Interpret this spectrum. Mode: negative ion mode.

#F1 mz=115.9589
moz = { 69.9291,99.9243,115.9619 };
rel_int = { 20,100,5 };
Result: Likely inorganic or metal-containing ion. This scan alone may not settle the call. (p = 0.78) The spectrum may be mixed. RT = 4.9 min CE 21.5.

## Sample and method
Organism or sample type: Solanum lycopersicum
Acquired on: Thermo Q Exactive Plus Orbitrap
Preparation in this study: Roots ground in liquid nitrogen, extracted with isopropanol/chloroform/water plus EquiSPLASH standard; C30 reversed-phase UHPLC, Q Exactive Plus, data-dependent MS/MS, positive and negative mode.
Run details: material: roots; strain: Moneymaker; method: C30 reversed phase, negative mode; treatment: control (no waterlogging); extract: isopropanol/chloroform/methanol lipid extraction
Data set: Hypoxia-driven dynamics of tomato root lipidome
